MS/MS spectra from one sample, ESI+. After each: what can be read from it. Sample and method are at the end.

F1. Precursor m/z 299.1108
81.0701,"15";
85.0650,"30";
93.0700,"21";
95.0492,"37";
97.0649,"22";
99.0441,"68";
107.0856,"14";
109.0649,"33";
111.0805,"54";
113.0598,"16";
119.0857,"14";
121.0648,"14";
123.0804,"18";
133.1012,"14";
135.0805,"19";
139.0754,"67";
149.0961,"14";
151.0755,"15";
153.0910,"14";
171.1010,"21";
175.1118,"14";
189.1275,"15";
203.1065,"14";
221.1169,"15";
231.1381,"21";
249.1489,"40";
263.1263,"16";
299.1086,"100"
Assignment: Ion formula probably C12H20NaO7+. This ion alone may not settle the call. Retention time: 6.9 min.
Assigned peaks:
  81.0701: C6H9+
  85.0650: C5H9O+
  93.0700: C7H9+
  95.0492: C6H7O+
  97.0649: C6H9O+
  99.0441: C5H7O2+
  107.0856: C8H11+
  109.0649: C7H9O+
  111.0805: C7H11O+
  113.0598: C6H9O2+
  119.0857: C9H11+
  121.0648: C8H9O+
  139.0754: C8H11O2+
  151.0755: C9H11O2+
  153.0910: C9H13O2+
  171.1010: C9H15O3+
  299.1086: C12H20NaO7+ (precursor)

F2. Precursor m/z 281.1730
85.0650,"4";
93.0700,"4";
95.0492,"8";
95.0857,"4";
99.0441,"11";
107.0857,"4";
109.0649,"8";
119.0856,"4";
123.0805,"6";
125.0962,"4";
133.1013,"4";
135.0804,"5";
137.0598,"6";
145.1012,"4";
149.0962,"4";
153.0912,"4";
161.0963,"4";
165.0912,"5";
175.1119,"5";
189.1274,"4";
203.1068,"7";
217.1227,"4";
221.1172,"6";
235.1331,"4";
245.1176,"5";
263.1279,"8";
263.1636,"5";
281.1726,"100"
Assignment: Ion formula probably C14H26NaO4+. The call may need more than this one scan. Retention time: 6.0 min.
Assigned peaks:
  85.0650: C5H9O+
  93.0700: C7H9+
  95.0492: C6H7O+
  95.0857: C7H11+
  99.0441: C5H7O2+
  107.0857: C8H11+
  109.0649: C7H9O+
  119.0856: C9H11+
  125.0962: C8H13O+
  137.0598: C8H9O2+
  145.1012: C11H13+
  153.0912: C9H13O2+
  161.0963: C11H13O+
  175.1119: C12H15O+
  189.1274: C13H17O+ loss of CH9NaO3
  281.1726: C14H26NaO4+ (precursor)

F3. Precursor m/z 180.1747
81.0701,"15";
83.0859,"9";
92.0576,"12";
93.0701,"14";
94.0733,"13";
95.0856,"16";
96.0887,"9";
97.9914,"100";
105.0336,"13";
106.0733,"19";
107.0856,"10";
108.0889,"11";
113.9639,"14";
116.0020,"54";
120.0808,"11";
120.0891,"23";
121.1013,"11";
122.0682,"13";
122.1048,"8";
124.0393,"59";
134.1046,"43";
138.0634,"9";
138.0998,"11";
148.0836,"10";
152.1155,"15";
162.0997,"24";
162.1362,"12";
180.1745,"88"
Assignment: The ion is C12H22N+. A better scan would help confirm this. Some main peaks are unassigned, so the spectrum may be mixed. Retention time: 7.4 min.

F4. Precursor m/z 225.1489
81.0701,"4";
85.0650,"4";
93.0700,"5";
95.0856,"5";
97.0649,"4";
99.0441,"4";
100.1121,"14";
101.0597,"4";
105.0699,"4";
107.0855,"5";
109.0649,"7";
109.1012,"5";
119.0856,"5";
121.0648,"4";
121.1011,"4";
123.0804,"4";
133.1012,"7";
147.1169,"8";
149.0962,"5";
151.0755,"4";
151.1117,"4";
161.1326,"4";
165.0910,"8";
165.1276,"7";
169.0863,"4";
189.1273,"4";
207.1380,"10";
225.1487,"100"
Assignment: The ion is C13H21O3+. Retention time: 8.5 min.
Assigned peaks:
  81.0701: C6H9+
  85.0650: C5H9O+
  93.0700: C7H9+
  95.0856: C7H11+
  97.0649: C6H9O+
  99.0441: C5H7O2+
  101.0597: C5H9O2+
  105.0699: C8H9+
  107.0855: C8H11+
  109.0649: C7H9O+
  109.1012: C8H13+
  119.0856: C9H11+
  121.0648: C8H9O+
  147.1169: C11H15+ loss of C2H6O3
  151.0755: C9H11O2+ loss of C4H10O
  151.1117: C10H15O+ loss of C3H6O2
  161.1326: C12H17+ loss of CH2O2 + H2O
  165.0910: C10H13O2+ loss of C3H8O
  165.1276: C11H17O+ loss of C2H4O2
  169.0863: C9H13O3+ loss of C4H8
  189.1273: C13H17O+ loss of 2 H2O
  207.1380: C13H19O2+ loss of H2O
  225.1487: C13H21O3+ (precursor)

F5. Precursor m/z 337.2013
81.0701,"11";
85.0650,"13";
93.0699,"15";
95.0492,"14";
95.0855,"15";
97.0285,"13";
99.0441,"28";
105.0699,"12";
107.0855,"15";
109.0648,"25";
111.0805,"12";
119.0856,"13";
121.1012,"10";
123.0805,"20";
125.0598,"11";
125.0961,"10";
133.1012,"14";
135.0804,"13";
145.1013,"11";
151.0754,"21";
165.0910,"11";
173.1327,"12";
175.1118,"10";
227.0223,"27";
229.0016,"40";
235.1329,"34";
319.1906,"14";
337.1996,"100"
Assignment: The ion is C19H29O5+. Retention time: 7.8 min.
Assigned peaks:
  81.0701: C6H9+
  85.0650: C5H9O+
  93.0699: C7H9+
  95.0492: C6H7O+
  95.0855: C7H11+
  97.0285: C5H5O2+
  99.0441: C5H7O2+
  105.0699: C8H9+
  107.0855: C8H11+
  109.0648: C7H9O+
  111.0805: C7H11O+
  119.0856: C9H11+
  125.0598: C7H9O2+
  125.0961: C8H13O+
  145.1013: C11H13+
  151.0754: C9H11O2+
  165.0910: C10H13O2+
  173.1327: C13H17+
  175.1118: C12H15O+
  235.1329: C14H19O3+
  319.1906: C19H27O4+ loss of H2O
  337.1996: C19H29O5+ (precursor)

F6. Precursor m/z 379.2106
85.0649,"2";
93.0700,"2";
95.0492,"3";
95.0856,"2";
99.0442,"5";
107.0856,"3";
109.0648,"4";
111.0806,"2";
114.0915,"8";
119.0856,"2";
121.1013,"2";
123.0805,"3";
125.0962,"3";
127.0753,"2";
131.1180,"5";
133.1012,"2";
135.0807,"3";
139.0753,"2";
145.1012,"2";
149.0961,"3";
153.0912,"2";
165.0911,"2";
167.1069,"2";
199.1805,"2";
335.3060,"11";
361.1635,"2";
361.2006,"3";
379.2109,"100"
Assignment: Precursor loses H2O to 361.2006. Small ions: 167.1069 C10H15O2+, 165.0911 C10H13O2+, 153.0912 C9H13O2+, 145.1012 C11H13+, 131.1180 C6H15N2O+, 127.0753 C7H11O2+, 125.0962 C8H13O+, 119.0856 C9H11+, 114.0915 C6H12NO+, 111.0806 C7H11O+, 109.0648 C7H9O+, 107.0856 C8H11+, 99.0442 C5H7O2+, 95.0856 C7H11+, 95.0492 C6H7O+, 93.0700 C7H9+, 85.0649 C5H9O+. Retention time: 6.6 min.

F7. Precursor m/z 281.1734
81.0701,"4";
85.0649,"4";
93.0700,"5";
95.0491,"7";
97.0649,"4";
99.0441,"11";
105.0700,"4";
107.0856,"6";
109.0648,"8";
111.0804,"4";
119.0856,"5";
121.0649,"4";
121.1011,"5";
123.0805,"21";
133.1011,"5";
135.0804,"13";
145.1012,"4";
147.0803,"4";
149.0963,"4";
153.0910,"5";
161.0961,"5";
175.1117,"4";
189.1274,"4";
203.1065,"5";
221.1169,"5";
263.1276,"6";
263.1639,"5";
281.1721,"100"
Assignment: Tentative formulas, best first: C10H26N4O3P+ (score 0.31, explains 95%). Small ions: 153.0910 C9H13O2+, 147.0803 C10H11O+, 145.1012 C11H13+, 121.0649 C8H9O+, 119.0856 C9H11+, 111.0804 C7H11O+, 109.0648 C7H9O+, 107.0856 C8H11+, 105.0700 C8H9+, 99.0441 C5H7O2+, 97.0649 C6H9O+, 95.0491 C6H7O+, 93.0700 C7H9+, 85.0649 C5H9O+, 81.0701 C6H9+. Retention time: 7.8 min.

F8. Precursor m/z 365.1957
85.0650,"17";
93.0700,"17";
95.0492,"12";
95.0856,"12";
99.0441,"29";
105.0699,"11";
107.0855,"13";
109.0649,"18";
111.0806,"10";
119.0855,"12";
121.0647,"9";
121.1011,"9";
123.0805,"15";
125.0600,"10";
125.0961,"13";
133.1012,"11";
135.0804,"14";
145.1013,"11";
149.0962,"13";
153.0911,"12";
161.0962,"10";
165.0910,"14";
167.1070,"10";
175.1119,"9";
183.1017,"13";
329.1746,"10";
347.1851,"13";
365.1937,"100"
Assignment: Tentative formulas, best first: C20H29O6+ (score 0.87, explains 100%). If right, neutral C20H28O6, [M+H]+. Under C20H29O6+: peaks explained: 347.1851 C20H27O5+, 329.1746 C20H25O4+, 183.1017 C10H15O3+, 175.1119 C12H15O+, 167.1070 C10H15O2+, 165.0910 C10H13O2+, 161.0962 C11H13O+, 153.0911 C9H13O2+, 145.1013 C11H13+, 125.0961 C8H13O+, 125.0600 C7H9O2+, 121.0647 C8H9O+, 119.0855 C9H11+, 111.0806 C7H11O+, 109.0649 C7H9O+, 107.0855 C8H11+, 105.0699 C8H9+, 99.0441 C5H7O2+, 95.0856 C7H11+, 95.0492 C6H7O+, 93.0700 C7H9+, 85.0650 C5H9O+. Precursor loses H2O to 347.1851, 2 H2O to 329.1746. Retention time: 8.3 min.

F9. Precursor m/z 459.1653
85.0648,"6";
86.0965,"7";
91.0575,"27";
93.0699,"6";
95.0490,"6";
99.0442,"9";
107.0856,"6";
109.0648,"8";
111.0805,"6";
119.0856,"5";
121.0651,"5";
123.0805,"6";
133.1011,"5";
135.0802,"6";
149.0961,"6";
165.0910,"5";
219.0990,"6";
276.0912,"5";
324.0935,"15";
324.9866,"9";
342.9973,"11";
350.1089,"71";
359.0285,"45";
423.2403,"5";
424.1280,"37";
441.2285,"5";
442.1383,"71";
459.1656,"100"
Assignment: Precursor loses NH3 to 442.1383, H2O + NH3 to 424.1280. Small ions: 121.0651 C8H9O+, 119.0856 C9H11+, 111.0805 C7H11O+, 109.0648 C7H9O+, 107.0856 C8H11+, 99.0442 C5H7O2+, 95.0490 C6H7O+, 93.0699 C7H9+, 86.0965 C5H12N+, 85.0648 C5H9O+. Retention time: 7.7 min.

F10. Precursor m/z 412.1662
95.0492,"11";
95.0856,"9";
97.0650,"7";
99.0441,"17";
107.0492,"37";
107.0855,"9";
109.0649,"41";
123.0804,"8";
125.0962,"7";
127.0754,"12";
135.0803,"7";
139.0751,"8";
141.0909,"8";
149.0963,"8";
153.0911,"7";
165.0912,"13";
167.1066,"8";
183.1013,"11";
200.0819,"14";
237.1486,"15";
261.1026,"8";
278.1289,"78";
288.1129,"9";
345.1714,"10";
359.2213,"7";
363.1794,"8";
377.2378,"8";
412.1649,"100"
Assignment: [M+H]+ of C25H21N3O3; best candidate, uncertain: Coelenteramide, O=C(Cc1ccc(O)cc1)Nc1ncc(-c2ccc(O)cc2)nc1Cc1ccccc1. Retention time: 8.0 min.
Assigned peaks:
  95.0492: C6H7O+
  95.0856: C7H11+
  97.0650: C6H9O+
  99.0441: C5H7O2+
  107.0492: C7H7O+
  107.0855: C8H11+
  109.0649: C7H9O+
  125.0962: C8H13O+
  127.0754: C7H11O2+
  139.0751: C8H11O2+
  141.0909: C8H13O2+
  153.0911: C9H13O2+
  165.0912: C10H13O2+
  200.0819: C11H10N3O+
  261.1026: C17H13N2O+
  278.1289: C17H16N3O+
  288.1129: C18H14N3O+
  412.1649: C25H22N3O3+ (precursor)
Ranked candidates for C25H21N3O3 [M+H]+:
  Coelenteramide, O=C(Cc1ccc(O)cc1)Nc1ncc(-c2ccc(O)cc2)nc1Cc1ccccc1, p=61%
  O=C(Nc1ncc(-c2ccc(O)cc2)nc1Cc1ccccc1)C(O)c1ccccc1 (in silico), p=5%
  other, p=34%

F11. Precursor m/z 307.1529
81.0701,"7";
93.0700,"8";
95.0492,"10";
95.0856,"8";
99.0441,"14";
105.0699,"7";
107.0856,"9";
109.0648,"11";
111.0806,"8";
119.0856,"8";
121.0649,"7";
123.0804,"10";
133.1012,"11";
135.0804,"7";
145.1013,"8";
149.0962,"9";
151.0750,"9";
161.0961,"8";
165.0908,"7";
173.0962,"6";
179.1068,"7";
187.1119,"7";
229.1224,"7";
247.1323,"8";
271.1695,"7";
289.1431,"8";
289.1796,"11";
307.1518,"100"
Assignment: Ion C15H24NaO5+, likely [M+Na]+ of C15H24O5; structure open. Retention time: 7.4 min.
Assigned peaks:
  81.0701: C6H9+
  93.0700: C7H9+
  95.0492: C6H7O+
  95.0856: C7H11+
  99.0441: C5H7O2+
  105.0699: C8H9+
  107.0856: C8H11+
  109.0648: C7H9O+
  111.0806: C7H11O+
  119.0856: C9H11+
  121.0649: C8H9O+
  145.1013: C11H13+
  151.0750: C9H11O2+
  161.0961: C11H13O+
  165.0908: C10H13O2+
  173.0962: C12H13O+
  179.1068: C11H15O2+
  187.1119: C13H15O+
  229.1224: C15H17O2+ loss of H7NaO3
  247.1323: C15H19O3+ loss of H5NaO2
  307.1518: C15H24NaO5+ (precursor)

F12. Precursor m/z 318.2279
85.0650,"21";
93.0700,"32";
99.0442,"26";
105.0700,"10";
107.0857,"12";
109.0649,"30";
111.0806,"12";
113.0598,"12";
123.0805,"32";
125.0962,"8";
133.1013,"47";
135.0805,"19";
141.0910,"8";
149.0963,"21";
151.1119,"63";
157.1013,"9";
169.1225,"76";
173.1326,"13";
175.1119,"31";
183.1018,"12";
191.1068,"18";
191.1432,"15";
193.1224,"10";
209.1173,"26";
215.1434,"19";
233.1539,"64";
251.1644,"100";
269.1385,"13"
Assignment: Ion C16H32NO5+, likely [M+NH4]+ of C16H28O5; structure open. Retention time: 6.7 min.
Assigned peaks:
  85.0650: C5H9O+
  93.0700: C7H9+
  99.0442: C5H7O2+
  105.0700: C8H9+
  107.0857: C8H11+
  109.0649: C7H9O+
  111.0806: C7H11O+
  113.0598: C6H9O2+
  125.0962: C8H13O+
  141.0910: C8H13O2+
  151.1119: C10H15O+
  157.1013: C12H13+
  169.1225: C10H17O2+
  173.1326: C13H17+
  191.1432: C13H19O+
  215.1434: C15H19O+
  233.1539: C15H21O2+ loss of CH11NO3
  251.1644: C15H23O3+ loss of CH9NO2

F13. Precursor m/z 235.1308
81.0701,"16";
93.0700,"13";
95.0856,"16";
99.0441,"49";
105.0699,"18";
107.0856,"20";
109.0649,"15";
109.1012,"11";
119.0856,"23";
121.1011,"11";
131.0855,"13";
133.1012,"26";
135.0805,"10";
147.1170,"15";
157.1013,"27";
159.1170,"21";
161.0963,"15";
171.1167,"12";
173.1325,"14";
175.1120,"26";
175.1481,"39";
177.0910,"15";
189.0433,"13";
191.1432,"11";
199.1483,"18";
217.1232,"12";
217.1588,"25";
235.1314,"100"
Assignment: Ion formula probably C12H20NaO3+. Retention time: 8.6 min.
Assigned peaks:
  81.0701: C6H9+
  93.0700: C7H9+
  95.0856: C7H11+
  99.0441: C5H7O2+
  105.0699: C8H9+
  107.0856: C8H11+
  109.0649: C7H9O+
  109.1012: C8H13+
  119.0856: C9H11+
  131.0855: C10H11+
  147.1170: C11H15+ loss of CH5NaO3
  157.1013: C12H13+ loss of H7NaO3
  159.1170: C12H15+ loss of H5NaO3
  161.0963: C11H13O+ loss of CH7NaO2
  175.1120: C12H15O+ loss of H5NaO2
  235.1314: C12H20NaO3+ (precursor)

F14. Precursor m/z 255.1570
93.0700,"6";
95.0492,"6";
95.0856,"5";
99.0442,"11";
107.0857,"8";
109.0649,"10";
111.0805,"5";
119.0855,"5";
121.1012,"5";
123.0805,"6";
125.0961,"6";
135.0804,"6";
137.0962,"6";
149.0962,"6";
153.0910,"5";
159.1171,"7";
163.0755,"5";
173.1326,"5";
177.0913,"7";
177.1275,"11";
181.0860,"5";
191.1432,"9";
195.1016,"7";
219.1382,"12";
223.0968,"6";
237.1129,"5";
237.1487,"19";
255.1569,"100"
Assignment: Ion formula probably C12H24NaO4+. This ion alone may not settle the call. Retention time: 5.9 min.
Assigned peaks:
  93.0700: C7H9+
  95.0492: C6H7O+
  95.0856: C7H11+
  99.0442: C5H7O2+
  107.0857: C8H11+
  109.0649: C7H9O+
  111.0805: C7H11O+
  119.0855: C9H11+
  125.0961: C8H13O+
  137.0962: C9H13O+
  153.0910: C9H13O2+
  159.1171: C12H15+ loss of H9NaO4
  177.1275: C12H17O+ loss of H7NaO3
  255.1569: C12H24NaO4+ (precursor)

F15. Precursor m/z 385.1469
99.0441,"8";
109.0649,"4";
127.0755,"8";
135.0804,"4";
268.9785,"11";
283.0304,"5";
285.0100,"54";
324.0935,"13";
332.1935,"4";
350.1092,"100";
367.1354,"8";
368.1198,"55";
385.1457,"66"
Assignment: Precursor loses NH3 to 368.1198, H2O + NH3 to 350.1092. Small ions: 127.0755 C7H11O2+, 99.0441 C5H7O2+. Retention time: 6.4 min.

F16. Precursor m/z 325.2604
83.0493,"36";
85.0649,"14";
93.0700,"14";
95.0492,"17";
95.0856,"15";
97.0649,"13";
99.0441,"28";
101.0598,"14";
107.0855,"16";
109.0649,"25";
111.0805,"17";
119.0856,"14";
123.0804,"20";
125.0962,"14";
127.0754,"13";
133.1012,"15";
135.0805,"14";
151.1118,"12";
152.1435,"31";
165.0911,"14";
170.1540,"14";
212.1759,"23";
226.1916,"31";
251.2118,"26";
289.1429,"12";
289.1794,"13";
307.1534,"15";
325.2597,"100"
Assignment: Tentative formulas, best first: C17H33N4O2+ (score 0.47, explains 96%). Small ions: 170.1540 C10H20NO+, 152.1435 C10H18N+, 125.0962 C8H13O+, 119.0856 C9H11+, 111.0805 C7H11O+, 109.0649 C7H9O+, 107.0855 C8H11+, 101.0598 C5H9O2+, 99.0441 C5H7O2+, 97.0649 C6H9O+, 95.0856 C7H11+, 95.0492 C6H7O+, 93.0700 C7H9+, 85.0649 C5H9O+, 83.0493 C5H7O+. Retention time: 6.6 min.

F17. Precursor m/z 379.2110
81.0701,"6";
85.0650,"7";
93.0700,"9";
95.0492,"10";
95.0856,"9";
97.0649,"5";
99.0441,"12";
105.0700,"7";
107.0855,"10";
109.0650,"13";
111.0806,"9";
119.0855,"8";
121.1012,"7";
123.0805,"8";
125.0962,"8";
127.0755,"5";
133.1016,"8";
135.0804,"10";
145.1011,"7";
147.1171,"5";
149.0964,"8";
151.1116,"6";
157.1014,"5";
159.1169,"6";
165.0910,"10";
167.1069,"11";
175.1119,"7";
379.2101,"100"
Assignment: Ion C21H31O6+, likely [M+H]+ of C21H30O6; structure open. Retention time: 8.8 min.
Assigned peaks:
  81.0701: C6H9+
  85.0650: C5H9O+
  93.0700: C7H9+
  95.0492: C6H7O+
  95.0856: C7H11+
  97.0649: C6H9O+
  99.0441: C5H7O2+
  105.0700: C8H9+
  107.0855: C8H11+
  109.0650: C7H9O+
  111.0806: C7H11O+
  119.0855: C9H11+
  125.0962: C8H13O+
  127.0755: C7H11O2+
  145.1011: C11H13+
  147.1171: C11H15+
  151.1116: C10H15O+
  157.1014: C12H13+
  159.1169: C12H15+
  165.0910: C10H13O2+
  167.1069: C10H15O2+
  175.1119: C12H15O+
  379.2101: C21H31O6+ (precursor)

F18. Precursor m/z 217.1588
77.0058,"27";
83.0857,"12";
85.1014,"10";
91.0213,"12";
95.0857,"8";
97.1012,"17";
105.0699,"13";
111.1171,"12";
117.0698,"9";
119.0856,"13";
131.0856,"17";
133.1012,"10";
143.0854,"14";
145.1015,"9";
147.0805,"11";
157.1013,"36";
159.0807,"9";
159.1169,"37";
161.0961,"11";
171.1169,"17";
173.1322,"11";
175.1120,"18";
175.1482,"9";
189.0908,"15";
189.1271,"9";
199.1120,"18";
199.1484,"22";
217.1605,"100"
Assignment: Precursor loses H2O to 199.1484, C3H6 to 175.1120, C2H6O to 171.1169, C4H8 to 161.0961. Small ions: 173.1322 C13H17+, 171.1169 C13H15+, 159.1169 C12H15+, 157.1013 C12H13+, 145.1015 C11H13+, 143.0854 C11H11+, 131.0856 C10H11+, 119.0856 C9H11+, 117.0698 C9H9+, 111.1171 C8H15+, 105.0699 C8H9+, 97.1012 C7H13+, 95.0857 C7H11+, 85.1014 C6H13+, 83.0857 C6H11+. Retention time: 8.9 min.

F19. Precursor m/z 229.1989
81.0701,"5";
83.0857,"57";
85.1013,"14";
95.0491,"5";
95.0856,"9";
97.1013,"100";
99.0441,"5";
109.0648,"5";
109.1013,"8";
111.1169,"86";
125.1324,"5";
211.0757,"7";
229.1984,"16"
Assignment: Ion formula probably C14H29S+. Retention time: 8.5 min.
Assigned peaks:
  81.0701: C6H9+
  83.0857: C6H11+
  85.1013: C6H13+
  95.0856: C7H11+
  97.1013: C7H13+
  109.1013: C8H13+
  111.1169: C8H15+
  125.1324: C9H17+
  229.1984: C14H29S+ (precursor)

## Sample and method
Source given for the study: environmental samples
Instrument: Q Exactive
Study design: Non-targeted metabolomics of dissolved organic matter extracted from seawater of a Patagonian fjord. Samples were taken at several stations and depths.
Preparation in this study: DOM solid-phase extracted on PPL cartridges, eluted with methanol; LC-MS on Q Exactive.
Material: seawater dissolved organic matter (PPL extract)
Setting: water depth 25 m
Extract: PPL solid-phase extraction, methanol
Study: DOM - Patagonia Fjord
Repository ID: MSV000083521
